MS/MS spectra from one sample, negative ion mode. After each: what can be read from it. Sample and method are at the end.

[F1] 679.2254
  59.014 ; intensité 999 [C2H3O2-]
  101.024 ; intensité 40 [C4H5O3-]
  113.025 ; intensité 57 [C5H5O3-]
  311.094 ; intensité 115 [C18H15O5-]
  326.116 ; intensité 387 [C19H18O5-•]
  341.140 ; intensité 175 [C20H21O5-]
  370.107 ; intensité 114 [C20H18O7-•]
  385.130 ; intensité 125 [C21H21O7-]
  415.141 ; intensité 88 [C22H23O8-]
  457.151 ; intensité 862 [C24H25O9-]
Result: Best ion formula, uncertain: C32H39O16-. Energy setting: 27.5.

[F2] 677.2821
  59.014 ; intensité 515 [C2H3O2-]
  71.014 ; intensité 170 [C3H3O2-]
  89.024 ; intensité 235 [C3H5O3-]
  101.024 ; intensité 186 [C4H5O3-]
  113.024 ; intensité 107 [C5H5O3-]
  115.040 ; intensité 111 [C5H7O3-]
  119.035 ; intensité 61 [C4H7O4-]
  257.154 ; intensité 59 [C17H21O2-]
  267.139 ; intensité 81 [C18H19O2-]
  269.155 ; intensité 34 [C18H21O2-]
  279.139 ; intensité 34 [C19H19O2-]
  327.197 ; intensité 84 [C21H27O3-]
  330.054 ; intensité 89
  337.180 ; intensité 64 [C22H25O3-]
  345.207 ; intensité 95 [C21H29O4-]
  355.192 ; intensité 69 [C22H27O4-]
  373.202 ; intensité 59 [C22H29O5-]
  394.084 ; intensité 37
  435.086 ; intensité 65
  437.102 ; intensité 36
  463.084 ; intensité 83
  500.127 ; intensité 37
  507.260 ; intensité 91 [C27H39O9-]
  535.257 ; intensité 144 [C28H39O10-]
  561.237 ; intensité 145
  571.141 ; intensité 32
  659.271 ; intensité 180 [C34H43O13-]
  677.283 ; intensité 999 [C34H45O14- (precursor)]
Result: Best ion formula, uncertain: C34H45O14-. Energy setting: 27.5.

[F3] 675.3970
  59.014 ; intensité 34
  97.029 ; intensité 115 [C5H5O2-]
  255.233 ; intensité 999 [C16H31O2-]
  353.270 ; intensité 36
  359.136 ; intensité 74 [C16H23O9-]
Result: Best ion formula, uncertain: C34H59O13-. Energy setting: 27.5.

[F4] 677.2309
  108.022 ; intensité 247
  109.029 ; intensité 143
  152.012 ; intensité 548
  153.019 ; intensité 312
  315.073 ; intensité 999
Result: Candidate ion formulas, none certain: C29H41O18- (95% of fragment height). If right, neutral C29H42O18, [M-H]-. If C29H41O18-: fragment formulas: 315.073 C13H15O9-, 153.019 C7H5O4-, 109.029 C6H5O2-. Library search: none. Energy setting: 27.5.

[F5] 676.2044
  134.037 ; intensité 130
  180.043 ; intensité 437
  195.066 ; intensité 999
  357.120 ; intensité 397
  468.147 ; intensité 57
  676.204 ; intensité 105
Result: Candidate ion formulas, none certain: C35H34NO13- (94% of fragment height). If right, neutral C35H35NO13, [M-H]-. If C35H34NO13-: peaks explained: 468.147 C28H22NO6-, 357.120 C16H21O9-, 195.066 C10H11O4-. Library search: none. Energy setting: 27.5.

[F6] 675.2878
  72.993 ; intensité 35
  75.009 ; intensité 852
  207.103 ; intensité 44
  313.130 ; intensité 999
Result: Candidate ion formulas, none certain: C31H47O16- (96% of fragment height). If C31H47O16-: main product ions: 313.130 C15H21O7-, 207.103 C12H15O3-, 75.009 C2H3O3-. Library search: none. Energy setting: 27.5.

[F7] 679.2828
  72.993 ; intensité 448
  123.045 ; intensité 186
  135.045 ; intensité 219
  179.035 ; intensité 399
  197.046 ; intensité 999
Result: Candidate ion formulas, none certain: C30H47O17- (100% of fragment height). If C30H47O17-: peaks explained: 197.046 C9H9O5-, 179.035 C9H7O4-, 135.045 C8H7O2-, 123.045 C7H7O2-, 72.993 C2HO3-. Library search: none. Energy setting: 27.5.

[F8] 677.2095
  113.024 ; intensité 999 [C5H5O3-]
  563.177 ; intensité 32
Result: Likely formula C32H38O16 ([M-H]-, ion C32H37O16-). Energy setting: 27.5.

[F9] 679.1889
  268.038 ; intensité 223 [C15H8O5-•]
  283.061 ; intensité 999 [C16H11O5-]
Result: Best ion formula, uncertain: C31H35O17-. Energy setting: 27.5.

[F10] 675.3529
  78.959 ; intensité 420 [O3P-]
  105.129 ; intensité 77
  152.996 ; intensité 115 [C3H6O5P-]
  587.164 ; intensité 74
  603.536 ; intensité 99
  675.351 ; intensité 999 [C33H56O12P- (precursor)]
Result: Best ion formula, uncertain: C33H56O12P-. Energy setting: 27.5.

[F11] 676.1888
  268.038 ; intensité 222 [C15H8O5-•]
  283.061 ; intensité 999 [C16H11O5-]
  633.182 ; intensité 57 [C30H33O15-]
Result: Best ion formula, uncertain: C31H34NO16-. Energy setting: 27.5.

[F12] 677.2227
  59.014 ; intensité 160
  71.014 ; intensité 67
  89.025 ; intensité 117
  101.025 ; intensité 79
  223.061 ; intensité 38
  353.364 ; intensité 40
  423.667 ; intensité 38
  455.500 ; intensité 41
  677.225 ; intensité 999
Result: Candidate ion formulas, none certain: C36H37O13- (71% of fragment height). If right, neutral C36H38O13, [M-H]-. If C36H37O13-: peaks explained: 223.061 C11H11O5-, 101.025 C4H5O3-, 89.025 C3H5O3-, 71.014 C3H3O2-, 59.014 C2H3O2-. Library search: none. Energy setting: 27.5.

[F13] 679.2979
  59.014 ; intensité 316 [C2H3O2-]
  71.014 ; intensité 123 [C3H3O2-]
  72.993 ; intensité 331 [C2HO3-]
  85.029 ; intensité 23 [C4H5O2-]
  89.024 ; intensité 172 [C3H5O3-]
  97.029 ; intensité 20 [C5H5O2-]
  101.024 ; intensité 127 [C4H5O3-]
  113.024 ; intensité 58 [C5H5O3-]
  115.040 ; intensité 82 [C5H7O3-]
  119.035 ; intensité 63 [C4H7O4-]
  186.069 ; intensité 22
  201.091 ; intensité 16
  266.133 ; intensité 16
  269.155 ; intensité 67 [C18H21O2-]
  279.138 ; intensité 21
  281.154 ; intensité 78 [C19H21O2-]
  327.197 ; intensité 23 [C21H27O3-]
  339.196 ; intensité 56 [C22H27O3-]
  345.207 ; intensité 14 [C21H29O4-]
  355.189 ; intensité 16
  357.207 ; intensité 23 [C22H29O4-]
  457.150 ; intensité 15 [C24H25O9-]
  499.157 ; intensité 15
  507.261 ; intensité 21 [C27H39O9-]
  517.247 ; intensité 23 [C28H37O9-]
  519.261 ; intensité 26 [C28H39O9-]
  535.254 ; intensité 57 [C28H39O10-]
  679.298 ; intensité 999 [C34H47O14- (precursor)]
Result: Likely formula C34H48O14 ([M-H]-, ion C34H47O14-). Energy setting: 27.5.

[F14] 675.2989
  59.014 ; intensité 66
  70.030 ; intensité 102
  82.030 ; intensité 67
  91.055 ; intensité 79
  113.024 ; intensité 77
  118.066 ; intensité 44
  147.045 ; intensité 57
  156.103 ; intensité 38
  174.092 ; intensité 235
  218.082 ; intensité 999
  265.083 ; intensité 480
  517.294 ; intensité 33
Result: Small ions: 113.024 C5H5O3-, 91.055 C7H7-, 82.030 C4H4NO-, 70.030 C3H4NO-, 59.014 C2H3O2-. Candidate ion formulas, none certain: C30H47N2O15- (98% of fragment height). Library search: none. Energy setting: 27.5.

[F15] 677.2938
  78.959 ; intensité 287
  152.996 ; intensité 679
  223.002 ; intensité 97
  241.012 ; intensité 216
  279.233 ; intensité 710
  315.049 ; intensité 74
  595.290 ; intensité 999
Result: Candidate ion formulas, none certain: C31H50O14P- (92% of fragment height). If right, neutral C31H51O14P, [M-H]-. If C31H50O14P-: peaks explained: 595.290 C27H48O12P-, 315.049 C9H16O10P-, 279.233 C18H31O2-, 241.012 C6H10O8P-, 223.002 C6H8O7P-, 152.996 C3H6O5P-, 78.959 O3P-. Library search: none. Energy setting: 27.5.

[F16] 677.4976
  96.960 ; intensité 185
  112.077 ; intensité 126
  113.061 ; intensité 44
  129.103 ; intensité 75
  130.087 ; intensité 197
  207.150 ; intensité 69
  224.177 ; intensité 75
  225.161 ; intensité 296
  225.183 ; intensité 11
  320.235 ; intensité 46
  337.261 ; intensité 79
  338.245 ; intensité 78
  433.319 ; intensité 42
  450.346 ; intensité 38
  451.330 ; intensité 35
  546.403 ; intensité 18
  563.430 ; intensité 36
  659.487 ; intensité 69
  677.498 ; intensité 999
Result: Neutral losses: H2O to 659.487. Small ions: 130.087 C6H12NO2-, 129.103 C6H13N2O-, 112.077 C6H10NO-. No confident formula. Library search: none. Energy setting: 27.5.

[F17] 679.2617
  87.009 ; intensité 34
  101.024 ; intensité 43 [C4H5O3-]
  113.024 ; intensité 35
  149.024 ; intensité 31
  164.048 ; intensité 117 [C9H8O3-•]
  190.027 ; intensité 350 [C10H6O4-•]
  191.056 ; intensité 34
  205.051 ; intensité 999 [C11H9O4-]
  208.038 ; intensité 49
  223.061 ; intensité 251 [C11H11O5-]
  433.150 ; intensité 47 [C22H25O9-]
  469.172 ; intensité 649 [C22H29O11-]
  679.259 ; intensité 325 [C33H43O15- (precursor)]
Result: Best ion formula, uncertain: C33H43O15-. Energy setting: 27.5.

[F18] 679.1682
  59.014 ; intensité 40 [C2H3O2-]
  87.009 ; intensité 49 [C3H3O3-]
  93.035 ; intensité 258 [C6H5O-]
  111.045 ; intensité 49 [C6H7O2-]
  173.046 ; intensité 79 [C7H9O5-]
  268.038 ; intensité 43
  269.046 ; intensité 76 [C15H9O5-]
  281.046 ; intensité 40 [C16H9O5-]
  283.062 ; intensité 89 [C16H11O5-]
  295.025 ; intensité 126
  312.029 ; intensité 85
  313.036 ; intensité 53 [C16H9O7-]
  326.044 ; intensité 136 [C17H10O7-•]
  327.052 ; intensité 999 [C17H11O7-]
  499.087 ; intensité 59 [C24H19O12-]
  679.169 ; intensité 816 [C34H31O15- (precursor)]
Result: Best ion formula, uncertain: C34H31O15-. Energy setting: 27.5.

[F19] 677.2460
  152.048 ; intensité 35
  166.027 ; intensité 409 [C8H6O4-•]
  181.051 ; intensité 906 [C9H9O4-]
  387.108 ; intensité 235 [C20H19O8-]
  402.133 ; intensité 121 [C21H22O8-•]
  417.156 ; intensité 999 [C22H25O8-]
Result: Likely formula C33H42O15 ([M-H]-, ion C33H41O15-). Likely class: Lignan glycosides. Energy setting: 27.5.

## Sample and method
Source given for the study: Coptis chinensis
Acquired on: Q Exactive
Title: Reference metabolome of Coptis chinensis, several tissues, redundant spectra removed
